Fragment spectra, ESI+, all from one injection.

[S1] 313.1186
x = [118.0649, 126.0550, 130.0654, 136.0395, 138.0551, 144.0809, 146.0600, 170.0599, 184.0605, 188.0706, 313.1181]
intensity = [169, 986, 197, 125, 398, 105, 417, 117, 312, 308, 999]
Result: Tentatively Calipyridone C, Cc1cc(O)cc(=O)n1C(Cc1c[nH]c2ccccc12)C(=O)O (C17H16N2O4, [M+H]+). tR 236 s.
Structure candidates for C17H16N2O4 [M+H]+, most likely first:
Calipyridone C, Cc1cc(O)cc(=O)n1C(Cc1c[nH]c2ccccc12)C(=O)O (53%)
other (47%)
Peak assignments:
m/z 313.1181 precursor
m/z 188.0706 C11H10NO2+
m/z 184.0605 C8H10NO4+
m/z 170.0599 C11H8NO+
m/z 146.0600 C9H8NO+
m/z 144.0809 C10H10N+
m/z 138.0551 C7H8NO2+
m/z 136.0395 C7H6NO2+
m/z 130.0654 C9H8N+
m/z 126.0550 C6H8NO2+
m/z 118.0649 C8H8N+

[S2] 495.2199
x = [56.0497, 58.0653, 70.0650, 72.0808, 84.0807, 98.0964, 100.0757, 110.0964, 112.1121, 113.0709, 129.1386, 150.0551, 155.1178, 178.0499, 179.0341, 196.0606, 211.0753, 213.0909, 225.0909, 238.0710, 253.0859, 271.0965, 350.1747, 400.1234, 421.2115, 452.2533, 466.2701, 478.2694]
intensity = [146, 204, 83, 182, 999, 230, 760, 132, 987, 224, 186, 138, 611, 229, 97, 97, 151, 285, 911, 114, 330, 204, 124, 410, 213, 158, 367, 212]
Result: Low-mass fragments fit 155.1178 C8H15N2O+, 129.1386 C7H17N2+, 113.0709 C5H9N2O+, 112.1121 C7H14N+, 110.0964 C7H12N+, 100.0757 C5H10NO+, 98.0964 C6H12N+, 84.0807 C5H10N+, 72.0808 C4H10N+, 70.0650 C4H8N+, 58.0653 C3H8N+, 56.0497 C3H6N+. Possible markers: 84.0807 (lysine or pipecolate immonium). Formula candidates: C20H35N2O12+ (84% of fragment height); C21H31N6O8+ (78% of fragment height). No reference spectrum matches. tR 236 s.

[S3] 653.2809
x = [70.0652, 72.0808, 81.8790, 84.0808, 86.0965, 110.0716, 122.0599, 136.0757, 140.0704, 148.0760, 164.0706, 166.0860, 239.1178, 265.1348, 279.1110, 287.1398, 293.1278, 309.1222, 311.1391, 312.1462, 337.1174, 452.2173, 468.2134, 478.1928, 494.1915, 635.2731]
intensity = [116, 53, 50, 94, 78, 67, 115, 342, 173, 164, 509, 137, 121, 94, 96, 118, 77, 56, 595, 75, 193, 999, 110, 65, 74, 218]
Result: Best ion formula, uncertain: C33H41N4O10+. tR 238 s.
Peak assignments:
m/z 635.2731 C33H39N4O9+
m/z 494.1915 C26H28N3O7+
m/z 468.2134 C25H30N3O6+
m/z 452.2173 C25H30N3O5+
m/z 337.1174 C19H17N2O4+
m/z 311.1391 C18H19N2O3+
m/z 293.1278 C18H17N2O2+
m/z 287.1398 C16H19N2O3+
m/z 239.1178 C15H15N2O+
m/z 166.0860 C9H12NO2+
m/z 164.0706 C9H10NO2+
m/z 148.0760 C9H10NO+
m/z 140.0704 C7H10NO2+
m/z 136.0757 C8H10NO+
m/z 122.0599 C7H8NO+
m/z 110.0716 C5H8N3+
m/z 86.0965 C5H12N+
m/z 84.0808 C5H10N+
m/z 72.0808 C4H10N+
m/z 70.0652 C4H8N+

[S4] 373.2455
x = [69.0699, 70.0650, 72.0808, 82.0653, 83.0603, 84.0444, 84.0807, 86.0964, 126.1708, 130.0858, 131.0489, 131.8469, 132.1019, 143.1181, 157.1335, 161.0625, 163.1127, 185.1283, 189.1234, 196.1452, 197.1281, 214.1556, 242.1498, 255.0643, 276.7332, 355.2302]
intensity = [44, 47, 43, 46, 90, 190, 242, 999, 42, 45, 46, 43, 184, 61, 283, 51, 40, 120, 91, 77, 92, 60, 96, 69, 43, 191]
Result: C17H33N4O5+; most likely C17H32N4O5 as [M+H]+. No structure assigned. tR 241 s.
Peak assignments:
m/z 242.1498 C11H20N3O3+
m/z 214.1556 C10H20N3O2+
m/z 197.1281 C10H17N2O2+
m/z 196.1452 C10H18N3O+
m/z 189.1234 C8H17N2O3+
m/z 185.1283 C9H17N2O2+
m/z 163.1127 C11H15O+
m/z 157.1335 C8H17N2O+
m/z 143.1181 C7H15N2O+
m/z 132.1019 C6H14NO2+
m/z 131.0489 C9H7O+
m/z 130.0858 C6H12NO2+
m/z 86.0964 C5H12N+
m/z 84.0807 C5H10N+
m/z 84.0444 C4H6NO+
m/z 83.0603 C4H7N2+
m/z 82.0653 C5H8N+
m/z 72.0808 C4H10N+
m/z 70.0650 C4H8N+
m/z 69.0699 C5H9+

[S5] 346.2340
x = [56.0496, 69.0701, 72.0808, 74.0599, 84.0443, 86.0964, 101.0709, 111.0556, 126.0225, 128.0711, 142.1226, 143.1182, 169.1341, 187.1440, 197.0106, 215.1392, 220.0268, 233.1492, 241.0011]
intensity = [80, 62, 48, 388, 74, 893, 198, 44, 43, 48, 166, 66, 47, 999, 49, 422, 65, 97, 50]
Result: [M+H]+ of C16H31N3O5; a weak lead is Thr-Leu-Ile, CCC(C)C(NC(=O)C(CC(C)C)NC(=O)C(N)C(C)O)C(=O)O or something close to it. Class: Polypeptides. tR 243 s.
Structure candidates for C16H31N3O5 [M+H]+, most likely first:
Thr-Ile-Ile, CCC(C)C(NC(=O)C(NC(=O)C(N)C(C)O)C(C)CC)C(=O)O (13%)
Thr-Ile-Leu, CCC(C)C(NC(=O)C(N)C(C)O)C(=O)NC(CC(C)C)C(=O)O (7%)
Thr-Leu-Ile, CCC(C)C(NC(=O)C(CC(C)C)NC(=O)C(N)C(C)O)C(=O)O (5%)
other (75%)
Peak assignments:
m/z 233.1492 C10H21N2O4+
m/z 215.1392 C10H19N2O3+
m/z 187.1440 C9H19N2O2+
m/z 169.1341 C9H17N2O+
m/z 143.1182 C7H15N2O+
m/z 142.1226 C8H16NO+
m/z 128.0711 C6H10NO2+
m/z 111.0556 C5H7N2O+
m/z 101.0709 C4H9N2O+
m/z 86.0964 C5H12N+
m/z 84.0443 C4H6NO+
m/z 74.0599 C3H8NO+
m/z 72.0808 C4H10N+
m/z 69.0701 C5H9+
m/z 56.0496 C3H6N+

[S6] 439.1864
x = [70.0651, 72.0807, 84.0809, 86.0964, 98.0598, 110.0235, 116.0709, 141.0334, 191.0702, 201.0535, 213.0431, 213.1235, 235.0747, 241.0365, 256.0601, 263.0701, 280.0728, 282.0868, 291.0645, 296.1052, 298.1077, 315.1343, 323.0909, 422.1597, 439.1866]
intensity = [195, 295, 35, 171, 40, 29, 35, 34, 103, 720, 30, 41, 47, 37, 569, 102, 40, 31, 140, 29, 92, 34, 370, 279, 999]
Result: C24H27N2O6+; most likely C24H26N2O6 as [M+H]+. No structure assigned. tR 242 s.
Peak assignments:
m/z 439.1866 precursor
m/z 422.1597 C24H24NO6+
m/z 323.0909 C19H15O5+
m/z 315.1343 C17H19N2O4+
m/z 298.1077 C17H16NO4+
m/z 291.0645 C18H11O4+
m/z 263.0701 C17H11O3+
m/z 256.0601 C14H10NO4+
m/z 235.0747 C16H11O2+
m/z 213.1235 C10H17N2O3+
m/z 191.0702 C11H11O3+
m/z 116.0709 C5H10NO2+
m/z 110.0235 C5H4NO2+
m/z 98.0598 C5H8NO+
m/z 86.0964 C5H12N+
m/z 84.0809 C5H10N+
m/z 72.0807 C4H10N+
m/z 70.0651 C4H8N+

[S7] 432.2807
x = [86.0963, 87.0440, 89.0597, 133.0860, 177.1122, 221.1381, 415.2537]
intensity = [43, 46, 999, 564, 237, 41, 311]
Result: Likely Nonaethylene glycol, OCCOCCOCCOCCOCCOCCOCCOCCOCCO (C18H38O10, [M+NH4]+). Class: Organooxygen compounds. tR 239 s.
Structure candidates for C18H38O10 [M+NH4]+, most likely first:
Nonaethylene glycol, OCCOCCOCCOCCOCCOCCOCCOCCOCCO (88%)
other (12%)
Peak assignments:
m/z 415.2537 C18H39O10+
m/z 221.1381 C10H21O5+
m/z 177.1122 C8H17O4+
m/z 133.0860 C6H13O3+
m/z 89.0597 C4H9O2+
m/z 87.0440 C4H7O2+

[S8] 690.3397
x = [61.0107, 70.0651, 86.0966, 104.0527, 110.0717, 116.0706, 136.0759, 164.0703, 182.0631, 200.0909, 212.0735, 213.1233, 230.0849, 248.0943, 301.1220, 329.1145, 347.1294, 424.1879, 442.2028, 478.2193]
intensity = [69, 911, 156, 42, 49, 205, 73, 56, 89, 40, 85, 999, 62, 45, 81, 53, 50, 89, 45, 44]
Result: C30H52N5O11S+; most likely C30H51N5O11S as [M+H]+. No structure assigned. tR 243 s.
Structure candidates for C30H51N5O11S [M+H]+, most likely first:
CSCCC(NCC(=O)C(O)C(O)C(O)CO)C(=O)NC(C)C(=O)NC(CC(C)C)C(=O)N1CCCC1C(=O)N1CCCC1C(=O)O (in silico) (20%)
other (80%)
Peak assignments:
m/z 442.2028 C16H32N3O11+
m/z 230.0849 C10H16NO3S+
m/z 213.1233 C10H17N2O3+
m/z 212.0735 C10H14NO2S+
m/z 200.0909 C9H14NO4+
m/z 182.0631 C9H12NOS+
m/z 164.0703 C9H10NO2+
m/z 136.0759 C8H10NO+
m/z 116.0706 C5H10NO2+
m/z 110.0717 C5H8N3+
m/z 104.0527 C4H10NS+
m/z 86.0966 C5H12N+
m/z 70.0651 C4H8N+
m/z 61.0107 C2H5S+

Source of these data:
Species: Mus musculus
MS platform: Q Exactive
Study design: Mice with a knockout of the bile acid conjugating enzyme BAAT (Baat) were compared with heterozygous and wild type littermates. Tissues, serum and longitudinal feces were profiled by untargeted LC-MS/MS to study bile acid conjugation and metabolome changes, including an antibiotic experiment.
Genotype: heterozygous Baat knockout
Extract: 70% methanol
Material: feces
Data set: BAAT knockout mouse metabolome
Keywords: Mouse, bile acid, BAAT
